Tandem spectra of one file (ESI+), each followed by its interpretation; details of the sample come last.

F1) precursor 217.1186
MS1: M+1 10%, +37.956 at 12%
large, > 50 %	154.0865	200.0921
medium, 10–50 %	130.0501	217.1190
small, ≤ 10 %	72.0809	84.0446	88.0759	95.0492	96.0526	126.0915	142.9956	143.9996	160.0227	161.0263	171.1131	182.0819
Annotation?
Tentatively butyrylglutamine, CCCC(=O)NC(CCC(N)=O)C(=O)O or a related isomer (C9H16N2O4, [M+H]+). (p = 0.54). Retention 7.3 min. Collision energy 30.
Candidates for C9H16N2O4 [M+H]+, with the chance of each: CC(=O)C(C)NC(CCC(N)=O)C(=O)O (in silico): 8% | 5-amino-5-oxo-2-(1-oxobutan-2-ylamino)pentanoic acid, CCC(C=O)NC(CCC(N)=O)C(=O)O: 7% | 5-amino-2-morpholin-4-yl-5-oxopentanoic acid, NC(=O)CCC(C(=O)O)N1CCOCC1: 4% | butyrylglutamine, CCCC(=O)NC(CCC(N)=O)C(=O)O: 4% | not listed: 77%
Annotated peaks: m/z 72.0809 C4H10N+ loss of C5H7NO4 | m/z 126.0915 C7H12NO+ loss of C2H5NO3 | m/z 130.0501 C5H8NO3+ loss of C4H9NO | m/z 154.0865 C8H12NO2+ loss of CH5NO2 | m/z 171.1131 C8H15N2O2+ loss of CH2O2 | m/z 200.0921 C9H14NO4+ loss of NH3 | m/z 217.1190 C9H17N2O4+ precursor

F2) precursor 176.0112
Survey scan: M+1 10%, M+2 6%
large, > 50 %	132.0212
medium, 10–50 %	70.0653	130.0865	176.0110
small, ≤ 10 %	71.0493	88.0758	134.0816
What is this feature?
C7H7KNO2+; most likely C7H7NO2 as [M+K]+. No structure assigned. This ion alone may not settle the call. (p = 0.83). Retention 7.3 min. Collision energy 30.
Annotated peaks: m/z 132.0212 C6H7KN+ loss of CO2 | m/z 176.0110 C7H7KNO2+ precursor

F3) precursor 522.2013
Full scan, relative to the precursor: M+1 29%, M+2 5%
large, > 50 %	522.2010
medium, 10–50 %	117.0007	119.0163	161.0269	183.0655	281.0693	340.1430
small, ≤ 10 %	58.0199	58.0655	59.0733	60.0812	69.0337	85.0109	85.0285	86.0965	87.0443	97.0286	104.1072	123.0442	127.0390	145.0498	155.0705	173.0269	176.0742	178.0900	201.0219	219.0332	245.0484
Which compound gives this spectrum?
Small ions: 155.0705 C8H11O3+, 145.0498 C6H9O4+, 127.0390 C6H7O3+, 123.0442 C7H7O2+, 104.1072 C5H14NO+, 97.0286 C5H5O2+, 87.0443 C4H7O2+, 86.0965 C5H12N+, 85.0285 C4H5O2+, 69.0337 C4H5O+, 60.0812 C3H10N+, 58.0655 C3H8N+. Often a marker: 85.0285 (the acylcarnitine marker); isomers are possible. Candidate ion formulas, none certain: C22H36NO11S+ (score 0.47, explains 97%). Retention 7.3 min. Collision energy 30.

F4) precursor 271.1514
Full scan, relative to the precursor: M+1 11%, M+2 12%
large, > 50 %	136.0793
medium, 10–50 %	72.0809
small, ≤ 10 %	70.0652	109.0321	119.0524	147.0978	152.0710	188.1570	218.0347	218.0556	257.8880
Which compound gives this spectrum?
Ion formula probably C10H27N2O2S2+. (p = 0.66). Retention 7.3 min. Collision energy 30.
Annotated peaks: m/z 70.0652 C4H8N+ | m/z 72.0809 C4H10N+ loss of C6H17NO2S2 | m/z 109.0321 C3H9O2S+ loss of C7H18N2S | m/z 119.0524 C5H11OS+ loss of C5H16N2OS | m/z 136.0793 C5H14NOS+ loss of C5H13NOS

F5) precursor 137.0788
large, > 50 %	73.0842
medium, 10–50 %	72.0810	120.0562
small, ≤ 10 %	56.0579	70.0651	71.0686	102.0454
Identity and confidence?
Small ions: 72.0810 C4H10N+. The spectrum may be mixed. Retention 7.3 min. Collision energy 30.

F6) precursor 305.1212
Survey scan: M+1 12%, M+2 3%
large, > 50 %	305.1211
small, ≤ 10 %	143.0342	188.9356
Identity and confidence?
Ion formula C11H22NaO8+; adduct and structure open. This ion alone may not settle the call. Retention 7.3 min. Collision energy 30.

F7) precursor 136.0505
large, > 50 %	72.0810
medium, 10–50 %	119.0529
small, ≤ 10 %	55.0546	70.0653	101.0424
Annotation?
Small ions: 72.0810 C4H10N+, 70.0653 C4H8N+. The spectrum may be mixed. Retention 7.3 min. Collision energy 30.

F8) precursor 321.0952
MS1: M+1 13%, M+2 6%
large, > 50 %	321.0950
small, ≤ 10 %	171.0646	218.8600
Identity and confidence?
Ion formula C11H22KO8+; adduct and structure open. This ion alone may not settle the call. Retention 7.3 min. Collision energy 30.

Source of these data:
Organism: Arabidopsis thaliana
Mass spectrometer: Thermo Q Exactive HF hybrid Orbitrap
Method: HILIC amide, positive mode
Material: plant tissue
Study: Arabidopsis Nit1 knockout metabolomics
